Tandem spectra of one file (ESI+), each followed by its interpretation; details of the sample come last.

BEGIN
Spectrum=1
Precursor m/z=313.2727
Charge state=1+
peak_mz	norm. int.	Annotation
55.055	42	C4H7+
57.070	32	C4H9+
67.055	37	C5H7+
69.070	87	C5H9+
81.070	81	C6H9+
83.086	90	C6H11+
93.070	22	C7H9+
95.086	77	C7H11+
97.101	100	C7H13+
107.085	39	C8H11+
109.101	56	C8H13+
111.117	27	C8H15+
121.101	42	C9H13+
123.117	26	C9H15+
133.101	36	C10H13+
135.117	34	C10H15+
147.117	24	C11H15+
149.133	25	C11H17+
161.133	23	C12H17+
245.226	44	C18H29+ (loss of CH8O3)
248.901	28
263.238	39	C18H31O+ (loss of CH6O2)
END
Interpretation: A weak lead: FA 18:1;O methyl ester, C19H36O3, [M+H]+. Estimated probability 0.83. Eluted at 358 s.

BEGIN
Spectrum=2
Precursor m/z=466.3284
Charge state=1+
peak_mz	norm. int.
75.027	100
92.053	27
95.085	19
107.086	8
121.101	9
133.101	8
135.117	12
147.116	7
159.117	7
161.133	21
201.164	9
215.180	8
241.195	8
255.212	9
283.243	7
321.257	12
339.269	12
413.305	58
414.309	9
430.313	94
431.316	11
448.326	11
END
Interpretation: Tentative composition C23H49NO6P+. This scan alone may not settle the call. Eluted at 357 s.

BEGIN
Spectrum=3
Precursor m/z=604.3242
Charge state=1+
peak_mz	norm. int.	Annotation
98.984	28
109.028	17	C6H5O2+
127.039	4	C6H7O3+
155.010	6
185.087	4
207.005	15
214.047	100	C10H9NNaO3+
281.040	4
373.323	3
413.267	25
548.911	4
604.326	30	C34H47NNaO7+ precursor
END
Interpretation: Ion C34H47NNaO7+, likely [M+Na]+ of C34H47NO7; structure open. This scan alone may not settle the call. Estimated probability 0.77. Eluted at 352 s.
Possible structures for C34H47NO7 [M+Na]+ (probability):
  CC(CCC(=O)O)C1CCC2C3C(O)CC4CC(OC(=O)CC5C(=O)Nc6ccccc65)CCC4(C)C3CC(O)C12C (in silico), p=14%
  none of these, p=86%

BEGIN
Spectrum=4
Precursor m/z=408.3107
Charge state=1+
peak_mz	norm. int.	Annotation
93.070	4	C7H9+
95.086	9	C7H11+
107.086	9	C8H11+
109.101	7	C8H13+
121.101	4
135.080	4	C9H11O+
135.117	3
145.101	4
147.117	10	C11H15+
149.132	4
157.101	6	C12H13+
159.117	10	C12H15+
161.132	4
189.164	3
207.005	3
213.164	10	C16H21+
319.241	8	C24H31+ (loss of H11NO4)
337.253	51	C24H33O+ (loss of H9NO3)
355.263	100	C24H35O2+ (loss of 2 H2O + NH3)
356.266	13
373.274	36	C24H37O3+ (loss of H2O + NH3)
408.312	4	C24H42NO4+ precursor
END
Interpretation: Tentatively 7alpha-hydroxy-3-oxo-5beta-cholan-24-oate, CC(CCC(=O)O)C1CCC2C3C(O)CC4CC(=O)CCC4(C)C3CCC12C or a related isomer (C24H38O4, [M+NH4]+). Class: Steroids and steroid derivatives. Estimated probability 0.66. Eluted at 363 s.
Possible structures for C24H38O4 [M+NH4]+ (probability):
  Apocholic acid, CC(CCC(=O)O)C1CCC2=C3CCC4CC(O)CCC4(C)C3CC(O)C21C, p=30%
  7alpha-hydroxy-3-oxo-5beta-cholan-24-oate, CC(CCC(=O)O)C1CCC2C3C(O)CC4CC(=O)CCC4(C)C3CCC12C, p=12%
  none of these, p=58%

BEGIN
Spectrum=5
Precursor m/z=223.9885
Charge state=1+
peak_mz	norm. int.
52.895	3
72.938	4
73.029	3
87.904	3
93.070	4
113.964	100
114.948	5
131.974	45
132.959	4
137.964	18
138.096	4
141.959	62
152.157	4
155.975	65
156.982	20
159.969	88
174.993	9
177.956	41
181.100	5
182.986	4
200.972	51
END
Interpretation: Reads as inorganic or metal-containing ion. Estimated probability 0.80. Eluted at 355 s.

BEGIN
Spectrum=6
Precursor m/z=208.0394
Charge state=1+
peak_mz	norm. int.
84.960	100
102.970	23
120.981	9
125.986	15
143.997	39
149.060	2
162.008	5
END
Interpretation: Reads as calcium adduct ion (CaC7H10N3O2+). Estimated probability 0.80. Eluted at 354 s.

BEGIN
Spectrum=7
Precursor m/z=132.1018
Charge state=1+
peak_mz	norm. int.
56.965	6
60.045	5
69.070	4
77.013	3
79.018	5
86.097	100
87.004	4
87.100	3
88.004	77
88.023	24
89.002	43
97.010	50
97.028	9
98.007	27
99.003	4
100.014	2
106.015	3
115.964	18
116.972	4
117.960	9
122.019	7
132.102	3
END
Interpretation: Tentatively Leucine, CC(C)CC(N)C(=O)O or a related isomer (C6H13NO2, [M+H]+). Some main peaks are unassigned, so the spectrum may be mixed. Eluted at 357 s.

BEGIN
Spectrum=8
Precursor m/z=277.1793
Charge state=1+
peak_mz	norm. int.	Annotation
57.070	40	C4H9+
79.054	7	C6H7+
81.070	13	C6H9+
83.086	8	C6H11+
93.070	41	C7H9+
95.086	14	C7H11+
107.086	18	C8H11+
109.101	8	C8H13+
121.101	17	C9H13+
135.117	17	C10H15+
147.044	82	C9H7O2+
149.133	7	C11H17+
165.055	100	C9H9O3+
177.086	7
184.094	12
203.107	21	C13H15O2+ (loss of C4H10O)
207.121	5
213.923	6
216.128	23
221.117	49	C13H17O3+ (loss of C4H8)
225.133	92
234.138	47
END
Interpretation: [M+H]+ of C17H24O3; best candidate, uncertain: 3,5-Di-tert-butyl-4-hydroxycinnamic acid, (E)-, CC(C)(C)c1cc(C=CC(=O)O)cc(C(C)(C)C)c1O. Estimated probability 0.61. Eluted at 358 s.
Possible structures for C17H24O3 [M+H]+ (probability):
  3,5-Di-tert-butyl-4-hydroxycinnamic acid, (E)-, CC(C)(C)c1cc(C=CC(=O)O)cc(C(C)(C)C)c1O, p=61%
  3-(3,5-ditert-butyl-2-hydroxyphenyl)prop-2-enoic acid, CC(C)(C)c1cc(C=CC(=O)O)c(O)c(C(C)(C)C)c1, p=4%
  6,8-ditert-butyl-2-hydroxy-2,3-dihydrochromen-4-one, CC(C)(C)c1cc2c(c(C(C)(C)C)c1)OC(O)CC2=O, p=3%
  none of these, p=32%

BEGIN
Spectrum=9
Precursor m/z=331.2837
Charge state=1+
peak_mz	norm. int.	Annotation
55.055	29	C4H7+
57.070	27	C4H9+
69.070	100	C5H9+
81.070	68	C6H9+
83.086	96	C6H11+
95.086	89	C7H11+
97.101	81	C7H13+
107.085	38	C8H11+
109.101	61	C8H13+
111.117	54	C8H15+
121.101	53	C9H13+
123.117	25	C9H15+
133.101	24	C10H13+
135.117	42	C10H15+
147.117	28	C11H15+
149.060	65
149.133	46	C11H17+
161.133	34	C12H17+
189.164	27
245.226	58	C18H29+ (loss of CH10O4)
263.237	79	C18H31O+ (loss of CH8O3)
281.248	26	C18H33O2+ (loss of CH6O2)
END
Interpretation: Tentatively methyl 10,18-dihydroxyoctadecanoate, COC(=O)CCCCCCCCC(O)CCCCCCCCO or a related isomer (C19H38O4, [M+H]+). Class: Fatty Acyls. Estimated probability 0.51. Eluted at 359 s.
Possible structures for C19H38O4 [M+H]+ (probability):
  methyl 9,18-dihydroxyoctadecanoate, COC(=O)CCCCCCCC(O)CCCCCCCCCO, p=18%
  methyl 10,18-dihydroxyoctadecanoate, COC(=O)CCCCCCCCC(O)CCCCCCCCO, p=16%
  methyl 9,10-dihydroxyoctadecanoate, CCCCCCCCC(O)C(O)CCCCCCCC(=O)OC, p=4%
  none of these, p=62%

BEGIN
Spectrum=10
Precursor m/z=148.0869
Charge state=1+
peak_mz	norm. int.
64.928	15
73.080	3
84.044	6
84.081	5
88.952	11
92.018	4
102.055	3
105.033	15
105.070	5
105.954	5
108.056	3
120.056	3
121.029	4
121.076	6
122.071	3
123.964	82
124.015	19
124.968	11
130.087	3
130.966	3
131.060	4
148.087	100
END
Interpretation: Tentative composition C8H10N3+. This scan alone may not settle the call. Eluted at 355 s.

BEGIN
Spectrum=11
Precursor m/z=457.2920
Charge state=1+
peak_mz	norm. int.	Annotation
95.086	5	C7H11+
98.984	3
107.086	3	C8H11+
109.101	9	C8H13+
119.086	3	C9H11+
121.102	4	C9H13+
135.116	3	C10H15+
140.067	2
143.107	3	C8H15O2+
147.117	3	C11H15+
149.096	19	C10H13O+
165.090	4	C10H13O2+
167.070	3	C9H11O3+
204.088	4
209.773	2
234.180	2
285.243	23	C17H33O3+
286.246	3
374.294	3
403.008	2
415.282	13	C24H40NaO4+ (loss of C2H2O)
457.290	100	C26H42NaO5+ precursor
END
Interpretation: Ion C26H42NaO5+, likely [M+Na]+ of C26H42O5; structure open. This scan alone may not settle the call. Estimated probability 0.71. Eluted at 350 s.

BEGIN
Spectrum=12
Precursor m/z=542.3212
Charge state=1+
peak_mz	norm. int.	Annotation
86.097	15	C5H12N+
104.107	100	C5H14NO+
146.982	15	C2H5NaO4P+
337.272	3
483.249	35	C23H41NaO7P+ (loss of C3H9N)
484.250	5
501.295	3
542.321	8	C26H50NNaO7P+ precursor
END
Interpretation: Ion C26H50NNaO7P+, likely [M+Na]+ of C26H50NO7P; structure open. Class: Glycerophospholipids. Estimated probability 0.95. Eluted at 362 s.

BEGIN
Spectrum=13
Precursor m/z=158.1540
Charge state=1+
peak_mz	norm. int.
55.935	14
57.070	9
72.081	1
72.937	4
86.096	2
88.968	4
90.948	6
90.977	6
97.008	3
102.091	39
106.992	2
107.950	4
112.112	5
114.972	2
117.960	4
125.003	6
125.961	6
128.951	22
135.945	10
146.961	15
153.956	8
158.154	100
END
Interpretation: Ion C9H20NO+, likely [M+H]+ of C9H19NO; structure open. Eluted at 364 s.

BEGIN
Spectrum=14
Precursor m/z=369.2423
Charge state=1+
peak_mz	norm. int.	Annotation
72.081	7
83.049	36	C5H7O+
90.977	7
95.085	7	C7H11+
105.070	38	C8H9+
108.009	5
109.101	6	C8H13+
119.143	6
121.101	7	C9H13+
195.114	6
313.118	21
369.243	100	C24H33O3+ precursor
END
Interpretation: Tentative composition C24H33O3+. Another ion of the same compound would help confirm this. Estimated probability 0.86. Eluted at 360 s.

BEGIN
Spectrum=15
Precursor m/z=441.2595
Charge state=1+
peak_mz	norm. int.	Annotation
55.055	3
57.034	5	C3H5O+
57.070	6	C4H9+
62.061	3
69.070	7	C5H9+
71.086	3
81.070	5	C6H9+
83.086	8	C6H11+
95.086	7	C7H11+
97.101	9	C7H13+
98.984	40	H4O4P+
107.086	3
109.101	5	C8H13+
111.117	4
119.086	3
149.096	3
155.010	100	C3H8O5P+
161.133	3
173.021	13	C3H10O6P+
229.047	13	C6H14O7P+
299.258	9	C18H35O3+
423.328	3
END
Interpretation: A weak lead: LPG O-14:1, C20H41O8P, [M+H]+. Estimated probability 0.63. Eluted at 362 s.

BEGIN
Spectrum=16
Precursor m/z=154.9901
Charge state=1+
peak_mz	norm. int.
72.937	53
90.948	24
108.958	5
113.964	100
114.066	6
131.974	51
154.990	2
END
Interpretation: Reads as inorganic or metal-containing ion. Estimated probability 0.80. Eluted at 358 s.

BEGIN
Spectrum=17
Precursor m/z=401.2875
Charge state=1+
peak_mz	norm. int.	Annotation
105.070	1	C8H9+
115.037	31	C3H8NaO3+
309.241	1
383.333	1
401.288	100	C20H42NaO6+ precursor
END
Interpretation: Ion C20H42NaO6+, likely [M+Na]+ of C20H42O6; structure open. Estimated probability 0.85. Eluted at 362 s.

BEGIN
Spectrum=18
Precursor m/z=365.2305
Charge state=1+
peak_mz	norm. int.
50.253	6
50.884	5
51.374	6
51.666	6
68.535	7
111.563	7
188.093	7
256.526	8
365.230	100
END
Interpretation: Tentative composition C19H34NaO5+. Another ion of the same compound would help confirm this. Eluted at 360 s.

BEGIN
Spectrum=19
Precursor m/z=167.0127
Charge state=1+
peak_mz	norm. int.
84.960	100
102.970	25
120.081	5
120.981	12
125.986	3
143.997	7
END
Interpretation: Reads as inorganic or metal-containing ion. Estimated probability 0.80. Eluted at 350 s.

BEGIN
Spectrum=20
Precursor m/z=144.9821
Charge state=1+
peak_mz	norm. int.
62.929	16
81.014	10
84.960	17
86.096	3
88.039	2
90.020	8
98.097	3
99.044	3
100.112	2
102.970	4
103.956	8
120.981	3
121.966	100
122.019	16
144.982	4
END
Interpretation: Reads as inorganic or metal-containing ion. Estimated probability 0.80. Eluted at 358 s.

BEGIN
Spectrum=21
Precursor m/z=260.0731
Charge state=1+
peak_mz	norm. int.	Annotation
58.066	4
64.974	3
190.953	4
216.048	3
225.132	6
228.048	13	C13H10NOS+ (loss of CH4O)
237.909	4
240.030	3
245.050	100	C13H11NO2S+•
246.055	4
260.073	80	C14H14NO2S+ precursor
END
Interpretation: Tentative composition C14H14NO2S+. Estimated probability 0.53. Eluted at 363 s.

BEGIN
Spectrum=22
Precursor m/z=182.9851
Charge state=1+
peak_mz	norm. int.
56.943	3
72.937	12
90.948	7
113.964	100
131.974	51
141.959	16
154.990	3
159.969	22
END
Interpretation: Reads as inorganic or metal-containing ion. Estimated probability 0.80. Eluted at 350 s.
